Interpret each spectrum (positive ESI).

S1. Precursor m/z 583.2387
strong (>30%): 583.2404 [C26H40NaO13+ precursor] 523.2178 463.1942
medium (5-30%): 201.1279 [C14H17O+] 524.2198 403.1727 [C20H28NaO7+] 267.1592 143.0872 [C11H11+] 581.3755 580.3544 464.1991 283.1313 337.1068 [C11H22NaO10+] 343.1552 [C13H27O10+] 159.1181 [C12H15+] 202.1313 183.1206
weak (<5%): 387.2040 [C19H31O8+] 558.0200 219.1437 247.0831 [C10H15O7+] 338.1090 525.2240 387.1810 261.1484 149.0618 223.1131 [C16H15O+] 261.1077 [C13H18NaO4+] 377.1971 581.2609 267.1247 [C14H19O5+] 153.0571 131.0862 [C10H11+] 365.2299 381.2023 144.0888
Interpretation: Best ion formula, uncertain: C26H40NaO13+. This scan alone may not settle the call. (p = 0.70). Observed at 5.0 min.

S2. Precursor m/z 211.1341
strong (>30%): 105.0341 [C7H5O+] 149.0606 [C9H9O2+]
medium (5-30%): 95.0492 [C6H7O+] 106.0368
weak (<5%): 77.0363 107.0498 91.0557 105.0687 150.0629 141.0234
Interpretation: Ion C12H19O3+, likely [M+H]+ of C12H18O3; structure open. This scan alone may not settle the call. (p = 0.71). Observed at 4.9 min.

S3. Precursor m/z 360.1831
strong (>30%): 105.0337 [C7H5O+] 163.0760 [C10H11O2+]
medium (5-30%): 164.0794 149.0606 [C9H9O2+] 106.0366 233.0322 135.0802 [C9H11O+] 155.1080 [C9H15O2+] 153.0950 79.0558 [C6H7+] 245.0701 263.0818
weak (<5%): 105.0055 215.0257 109.0989
Interpretation: Tentatively Di(propylene glycol) dibenzoate, CC(COCC(C)OC(=O)c1ccccc1)OC(=O)c1ccccc1 (C20H22O5, [M+NH4]+). (p = 0.61). Observed at 5.2 min.
Candidates for C20H22O5 [M+NH4]+, with the chance of each: Di(propylene glycol) dibenzoate, CC(COCC(C)OC(=O)c1ccccc1)OC(=O)c1ccccc1: 61% | 2-(2-benzoyloxypropoxy)propyl benzoate, CC(COC(=O)c1ccccc1)OCC(C)OC(=O)c1ccccc1: 14% | 2-(1-benzoyloxypropan-2-yloxy)propyl benzoate, CC(COC(=O)c1ccccc1)OC(C)COC(=O)c1ccccc1: 6% | 3-(3-benzoyloxypropoxy)propyl benzoate, O=C(OCCCOCCCOC(=O)c1ccccc1)c1ccccc1: 4% | something else: 15%

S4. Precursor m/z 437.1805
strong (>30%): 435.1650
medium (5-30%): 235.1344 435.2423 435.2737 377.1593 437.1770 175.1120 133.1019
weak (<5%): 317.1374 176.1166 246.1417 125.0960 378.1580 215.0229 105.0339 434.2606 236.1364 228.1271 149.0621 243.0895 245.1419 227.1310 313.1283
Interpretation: Ion C20H30NaO9+, likely [M+Na]+ of C20H30O9; structure open. Observed at 4.8 min.

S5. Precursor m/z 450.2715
strong (>30%): 227.1286 [C12H19O4+] 245.1393 [C12H21O5+] 125.0967 [C8H13O+] 189.1126 [C9H17O4+] 415.2352 [C21H35O8+]
medium (5-30%): 171.1025 [C9H15O3+] 397.2250 [C21H33O7+] 447.2370 228.1335 398.2268 215.0209 97.1005 [C7H13+] 333.1694 [C19H25O5+] 105.0320 [C7H5O+] 448.2384 246.1444 190.1141 143.1068 [C8H15O2+] 149.0597 [C9H9O2+] 153.0918 [C9H13O2+] 126.1011 301.0967
weak (<5%): 263.0836 416.2371 447.2755 172.1075 107.0871 [C8H11+] 417.2396 251.1274 135.0779 431.2518 197.0139 121.1006 191.1027 249.1110 154.0938
Interpretation: Best ion formula, uncertain: C21H40NO9+. Observed at 4.9 min.

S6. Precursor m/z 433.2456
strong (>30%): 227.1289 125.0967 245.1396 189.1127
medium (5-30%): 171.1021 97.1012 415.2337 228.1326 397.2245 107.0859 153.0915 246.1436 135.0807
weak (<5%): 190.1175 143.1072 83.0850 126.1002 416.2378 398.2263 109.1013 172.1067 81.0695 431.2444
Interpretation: Likely magnesium adduct ion: MgC18H39N3O5S+. (p = 0.54). Observed at 4.9 min.

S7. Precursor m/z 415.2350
strong (>30%): 125.0959 [C8H13O+] 97.1015 [C7H13+] 227.1287 [C12H19O4+] 189.1138 [C9H17O4+]
medium (5-30%): 171.1021 [C9H15O3+] 415.2332 [C21H35O8+ precursor] 107.0856 [C8H11+] 83.0851 [C6H11+] 135.0808 [C9H11O+] 126.0985 79.0538 [C6H7+] 397.2237 [C21H33O7+] 153.0891 [C9H13O2+] 143.1071 [C8H15O2+] 245.1378 [C12H21O5+] 228.1332 175.1090
weak (<5%): 81.0694 [C6H9+] 261.1122 123.0820 [C8H11O+] 197.0107 101.0974 [C6H13O+] 93.0700 [C7H9+] 189.0820 83.0488 149.0976 121.1007 139.1123 137.0958 98.1044 111.0789 147.1165 190.1171 108.0914 155.1049 145.1028
Interpretation: Best ion formula, uncertain: C21H35O8+. (p = 0.67). Observed at 4.9 min.

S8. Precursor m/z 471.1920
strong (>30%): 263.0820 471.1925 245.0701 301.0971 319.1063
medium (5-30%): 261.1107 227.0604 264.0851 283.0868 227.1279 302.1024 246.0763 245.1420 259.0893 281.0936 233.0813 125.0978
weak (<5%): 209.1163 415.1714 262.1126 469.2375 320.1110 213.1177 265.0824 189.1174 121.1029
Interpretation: Tentative formulas, best first: C28H27N2O5+ (score 0.08, explains 89%). Observed at 4.9 min.

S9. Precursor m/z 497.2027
strong (>30%): 261.1110 259.0951
medium (5-30%): 497.2010 [C22H34NaO11+ precursor] 437.1811 377.1572 175.1130 [C12H15O+] 117.0702 [C9H9+] 260.0992 262.1122 317.1363 [C16H22NaO5+] 495.2659 133.1011 [C10H13+] 438.1803
weak (<5%): 257.1122 [C14H18NaO3+] 263.0835 235.1324 378.1595 157.1012 [C12H13+] 131.0857 [C10H11+] 494.3149 209.1195 95.0493 215.0208 285.0658 267.0609 189.1233 153.0915 107.0860 125.0960 151.1125 263.1194 219.0574 147.0851 158.1084 163.0699 197.0124
Interpretation: Best ion formula, uncertain: C22H34NaO11+. This scan alone may not settle the call. (p = 0.74). Observed at 4.8 min.

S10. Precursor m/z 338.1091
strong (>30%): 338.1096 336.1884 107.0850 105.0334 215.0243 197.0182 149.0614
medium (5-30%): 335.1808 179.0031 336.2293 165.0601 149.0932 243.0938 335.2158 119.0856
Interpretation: Best ion formula, uncertain: C18H18NaO5+. The selected precursor is its M+1 isotope peak. Observed at 5.3 min.

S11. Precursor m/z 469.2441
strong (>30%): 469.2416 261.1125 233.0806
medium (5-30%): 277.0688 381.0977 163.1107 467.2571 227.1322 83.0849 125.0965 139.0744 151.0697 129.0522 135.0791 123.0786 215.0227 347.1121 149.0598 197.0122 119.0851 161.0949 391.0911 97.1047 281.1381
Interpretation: Best ion formula, uncertain: C22H38NaO9+. Another ion of the same compound would help confirm this. Observed at 5.1 min.

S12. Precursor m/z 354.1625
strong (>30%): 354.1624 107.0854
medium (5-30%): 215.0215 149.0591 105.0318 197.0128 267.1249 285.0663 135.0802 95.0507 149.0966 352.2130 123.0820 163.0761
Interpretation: Fragments with one fitting formula: 123.0820 C8H11O+, 95.0507 C6H7O+. Observed at 5.2 min.

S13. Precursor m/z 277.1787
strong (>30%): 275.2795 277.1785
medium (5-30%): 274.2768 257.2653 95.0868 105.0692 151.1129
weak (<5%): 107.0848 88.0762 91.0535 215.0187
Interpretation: Ion formula C15H26NaO3+; adduct and structure open. Some main peaks are unassigned, so the spectrum may be mixed. Observed at 5.3 min.

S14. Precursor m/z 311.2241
strong (>30%): 149.0598 [C9H9O2+] 105.0336 [C7H5O+]
medium (5-30%): 309.1339 119.0868 [C9H11+] 275.2022 [C18H27O2+] 149.0966 [C10H13O+] 107.0849 [C8H11+] 131.0854 [C10H11+] 309.2060 105.0697 [C8H9+] 95.0829
weak (<5%): 135.1177 [C10H15+] 137.0953 [C9H13O+] 133.1003 [C10H13+] 151.1139 309.0595 237.1007 163.1106 95.0483 141.1273 155.1086 193.1248 147.1162 127.1106 107.0483 117.0710 97.0982 109.0996 161.0961 93.0680 177.1268 189.1128 145.1017 171.1158 205.0731 111.0832
Interpretation: Best ion formula, uncertain: C18H31O4+. (p = 0.74). Observed at 5.2 min.

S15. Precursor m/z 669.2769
strong (>30%): 669.2757 [C30H46NaO15+ precursor] 609.2555
medium (5-30%): 549.2325 227.1432 [C16H19O+] 610.2562 489.2097 [C24H34NaO9+] 337.1100 550.2412 429.1873 [C22H30NaO7+] 169.1027 [C13H13+] 353.1967 369.1646 [C20H26NaO5+] 287.1662 [C18H23O3+] 409.1633 [C15H30NaO11+] 353.1025 490.2167
weak (<5%): 611.2673 95.0499 [C6H7O+] 228.1425 209.1355 [C9H21O5+] 430.1926 371.1732 [C18H27O8+] 609.1566 288.1704 667.3444 551.2508 309.1441 [C18H22NaO3+] 157.1045 141.0709 [C11H9+] 338.1111 370.1743 261.1037 167.0868 337.1977 622.0491 170.1051
Interpretation: Best ion formula, uncertain: C30H46NaO15+. (p = 0.69). Observed at 5.3 min.

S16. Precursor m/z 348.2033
strong (>30%): 113.0599 [C6H9O2+ (*CCOC(=O)C(=C)C)] 165.0553 [C9H9O3+]
medium (5-30%): 121.0278 [C7H5O2+] 149.0601 [C9H9O2+] 105.0318 [C7H5O+] 114.0630
weak (<5%): 215.0250 113.0285 166.0595 107.0851 119.0872 131.0838 109.0999 173.1190 69.0313 150.0630
Interpretation: Likely Tetraethylene glycol dimethacrylate, C=C(C)C(=O)OCCOCCOCCOCCOC(=O)C(=C)C (C16H26O7, [M+NH4]+). (p = 0.76). Observed at 5.2 min.
Candidates for C16H26O7 [M+NH4]+, with the chance of each: Tetraethylene glycol dimethacrylate, C=C(C)C(=O)OCCOCCOCCOCCOC(=O)C(=C)C: 76% | something else: 24%

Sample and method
Source: Homo sapiens
MS platform: maXis
Study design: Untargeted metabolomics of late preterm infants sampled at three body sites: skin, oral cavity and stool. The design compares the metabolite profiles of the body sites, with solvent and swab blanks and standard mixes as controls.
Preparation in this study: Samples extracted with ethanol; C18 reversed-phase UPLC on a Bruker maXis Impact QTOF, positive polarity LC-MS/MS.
Material: oral cavity swab
Clinical group: healthy late preterm infant
Method: C18 RP-UPLC maXis Impact positive mode
